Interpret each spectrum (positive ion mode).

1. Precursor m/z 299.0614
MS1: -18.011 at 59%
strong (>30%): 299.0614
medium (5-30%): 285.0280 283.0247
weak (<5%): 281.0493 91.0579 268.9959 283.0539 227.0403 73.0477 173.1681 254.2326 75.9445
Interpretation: Likely metal adduct ion. RT 1.9 min.

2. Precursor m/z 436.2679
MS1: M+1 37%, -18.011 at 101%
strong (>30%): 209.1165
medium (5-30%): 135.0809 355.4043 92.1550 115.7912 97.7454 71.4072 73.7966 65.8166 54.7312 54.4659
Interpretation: Composition C24H38NO6+; not identified further. A better scan would help confirm this. Much of the strong signal is not assigned to this ion. RT 1.9 min.

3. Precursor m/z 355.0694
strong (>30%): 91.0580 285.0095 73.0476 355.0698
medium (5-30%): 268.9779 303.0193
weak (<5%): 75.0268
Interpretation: Likely siloxane background ion. RT 1.9 min.

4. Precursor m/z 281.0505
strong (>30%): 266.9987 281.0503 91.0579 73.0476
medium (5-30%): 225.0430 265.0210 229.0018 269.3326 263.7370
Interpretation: Likely siloxane background ion. RT 1.9 min.

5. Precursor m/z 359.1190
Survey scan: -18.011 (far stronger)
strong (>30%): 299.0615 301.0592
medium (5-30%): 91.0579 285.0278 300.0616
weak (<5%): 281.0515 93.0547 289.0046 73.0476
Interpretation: Likely siloxane background ion. RT 1.9 min.

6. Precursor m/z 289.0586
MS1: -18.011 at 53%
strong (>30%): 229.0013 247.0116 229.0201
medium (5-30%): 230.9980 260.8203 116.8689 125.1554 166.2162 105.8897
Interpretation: Best ion formula, uncertain: C11H14ClN2O5+. A better scan would help confirm this. RT 1.9 min.
Peak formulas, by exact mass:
- m/z 247.0116 C8H8ClN2O5+ (loss of C3H6)
- m/z 229.0013 C8H6ClN2O4+ (loss of C3H8O)

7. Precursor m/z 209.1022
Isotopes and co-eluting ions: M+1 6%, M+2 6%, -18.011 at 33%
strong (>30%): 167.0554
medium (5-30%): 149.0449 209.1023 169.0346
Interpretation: Best ion formula, uncertain: C8H17O6+. RT 1.9 min.
Candidates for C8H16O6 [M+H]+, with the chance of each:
- propan-2-yl (2S,3R,4R)-2,3,4,5-tetrahydroxypentanoate, CC(C)OC(=O)C(O)C(O)C(O)CO 19%
- other 81%
Peak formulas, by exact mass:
- m/z 209.1023 precursor
- m/z 167.0554 C5H11O6+ (loss of C3H6)
- m/z 149.0449 C5H9O5+ (loss of C3H8O)

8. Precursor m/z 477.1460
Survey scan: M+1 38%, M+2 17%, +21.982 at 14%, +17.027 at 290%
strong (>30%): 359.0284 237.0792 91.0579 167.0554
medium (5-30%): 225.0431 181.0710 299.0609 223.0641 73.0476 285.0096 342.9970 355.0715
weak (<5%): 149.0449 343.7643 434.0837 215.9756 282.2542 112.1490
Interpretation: Likely siloxane background ion. RT 1.9 min.

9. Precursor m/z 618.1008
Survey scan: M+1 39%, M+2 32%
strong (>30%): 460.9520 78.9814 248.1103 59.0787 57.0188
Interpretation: Likely inorganic or metal-containing ion. A better scan would help confirm this. RT 1.9 min.

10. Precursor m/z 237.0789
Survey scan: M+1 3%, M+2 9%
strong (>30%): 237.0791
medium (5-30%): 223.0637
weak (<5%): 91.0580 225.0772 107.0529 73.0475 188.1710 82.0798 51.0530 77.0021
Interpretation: Likely siloxane background ion. RT 1.9 min.

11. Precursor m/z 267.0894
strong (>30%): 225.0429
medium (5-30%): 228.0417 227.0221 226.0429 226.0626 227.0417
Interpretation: Likely siloxane background ion. RT 1.9 min.

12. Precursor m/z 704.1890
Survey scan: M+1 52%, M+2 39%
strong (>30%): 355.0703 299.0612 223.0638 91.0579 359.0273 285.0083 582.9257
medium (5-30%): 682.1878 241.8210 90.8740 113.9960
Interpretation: Likely siloxane background ion. RT 1.9 min.

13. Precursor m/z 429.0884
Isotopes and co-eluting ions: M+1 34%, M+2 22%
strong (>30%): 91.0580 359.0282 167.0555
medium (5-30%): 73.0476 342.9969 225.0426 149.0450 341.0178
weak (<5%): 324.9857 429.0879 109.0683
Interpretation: Likely siloxane background ion. RT 2.0 min.

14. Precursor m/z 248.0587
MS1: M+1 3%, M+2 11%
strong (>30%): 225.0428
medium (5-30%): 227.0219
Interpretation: Likely siloxane background ion. RT 2.0 min.

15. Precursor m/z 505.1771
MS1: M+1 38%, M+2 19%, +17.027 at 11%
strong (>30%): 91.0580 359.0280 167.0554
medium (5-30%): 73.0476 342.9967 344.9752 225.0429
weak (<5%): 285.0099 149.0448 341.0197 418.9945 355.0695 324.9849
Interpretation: Likely siloxane background ion. RT 2.0 min.

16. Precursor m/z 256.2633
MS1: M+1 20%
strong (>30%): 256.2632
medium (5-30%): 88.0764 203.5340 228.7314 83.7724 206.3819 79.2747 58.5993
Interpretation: Composition C16H34NO+; not identified further. A better scan would help confirm this. RT 2.0 min.

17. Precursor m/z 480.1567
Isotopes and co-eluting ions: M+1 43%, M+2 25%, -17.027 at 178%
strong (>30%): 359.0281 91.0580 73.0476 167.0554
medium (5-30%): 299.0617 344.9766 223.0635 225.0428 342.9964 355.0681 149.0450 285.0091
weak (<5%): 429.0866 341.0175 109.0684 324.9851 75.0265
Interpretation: Likely siloxane background ion. RT 2.0 min.

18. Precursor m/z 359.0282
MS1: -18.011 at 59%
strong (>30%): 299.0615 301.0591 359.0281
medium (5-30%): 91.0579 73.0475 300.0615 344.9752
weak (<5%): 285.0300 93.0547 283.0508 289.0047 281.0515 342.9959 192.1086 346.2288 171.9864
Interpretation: Likely siloxane background ion. RT 2.0 min.

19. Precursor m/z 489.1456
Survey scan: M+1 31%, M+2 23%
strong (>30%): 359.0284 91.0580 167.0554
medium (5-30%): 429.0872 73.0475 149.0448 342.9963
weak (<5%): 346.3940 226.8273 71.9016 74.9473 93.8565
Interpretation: Likely siloxane background ion. RT 2.0 min.

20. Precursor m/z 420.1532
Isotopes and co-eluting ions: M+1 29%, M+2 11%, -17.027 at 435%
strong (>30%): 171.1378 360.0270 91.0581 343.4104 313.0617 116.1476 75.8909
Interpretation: Best ion formula, uncertain: C21H23N3NaO5+. This ion alone may not settle the call. Much of the strong signal is not assigned to this ion. RT 2.0 min.

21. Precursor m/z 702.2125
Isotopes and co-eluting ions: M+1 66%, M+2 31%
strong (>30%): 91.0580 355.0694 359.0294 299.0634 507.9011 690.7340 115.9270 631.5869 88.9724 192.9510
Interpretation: Likely siloxane background ion. A better scan would help confirm this. RT 2.0 min.

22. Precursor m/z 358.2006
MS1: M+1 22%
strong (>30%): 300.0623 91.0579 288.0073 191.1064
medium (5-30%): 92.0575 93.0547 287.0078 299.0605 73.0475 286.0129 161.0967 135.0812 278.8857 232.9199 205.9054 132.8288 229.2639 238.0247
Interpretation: Composition C21H28NO4+; not identified further. Much of the strong signal is not assigned to this ion. RT 2.1 min.

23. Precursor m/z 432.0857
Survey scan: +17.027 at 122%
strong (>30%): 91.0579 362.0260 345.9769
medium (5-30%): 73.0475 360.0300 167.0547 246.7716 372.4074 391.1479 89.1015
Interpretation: Ranked ion formulas (unconfirmed): C19H18N3O7S+ (score 0.14, explains 59%). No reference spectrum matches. RT 2.1 min.

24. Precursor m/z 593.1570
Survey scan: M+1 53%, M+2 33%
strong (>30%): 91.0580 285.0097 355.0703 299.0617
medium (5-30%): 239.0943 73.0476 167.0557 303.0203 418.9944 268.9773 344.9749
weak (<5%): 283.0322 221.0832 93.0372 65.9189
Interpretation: Likely siloxane background ion. RT 2.1 min.

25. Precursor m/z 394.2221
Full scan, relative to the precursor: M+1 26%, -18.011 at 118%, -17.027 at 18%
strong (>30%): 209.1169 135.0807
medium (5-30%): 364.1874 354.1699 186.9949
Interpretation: Likely Bisphenol A bis(2,3-dihydroxypropyl) ether, CC(C)(c1ccc(OCC(O)CO)cc1)c1ccc(OCC(O)CO)cc1 (C21H28O6, [M+NH4]+). Class: Benzene and substituted derivatives. RT 2.1 min.
Candidates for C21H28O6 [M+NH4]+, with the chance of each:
- Bisphenol A bis(2,3-dihydroxypropyl) ether, CC(C)(c1ccc(OCC(O)CO)cc1)c1ccc(OCC(O)CO)cc1 89%
- other 11%
Peak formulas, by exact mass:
- m/z 364.1874 C20H28O6+•
- m/z 209.1169 C12H17O3+ from *C(C)(C)c1ccc(OCC(O)CO)cc1
- m/z 135.0807 C9H11O+

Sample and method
Source: Homo sapiens
Mass spectrometer: Thermo Scientific Q Exactive Orbitrap
Method: lipidomics positive mode
Time: 6 months after transplantation
Material: cerebrospinal fluid
Clinical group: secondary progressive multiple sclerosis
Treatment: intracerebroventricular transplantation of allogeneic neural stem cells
Sample: time group: FU6
Study: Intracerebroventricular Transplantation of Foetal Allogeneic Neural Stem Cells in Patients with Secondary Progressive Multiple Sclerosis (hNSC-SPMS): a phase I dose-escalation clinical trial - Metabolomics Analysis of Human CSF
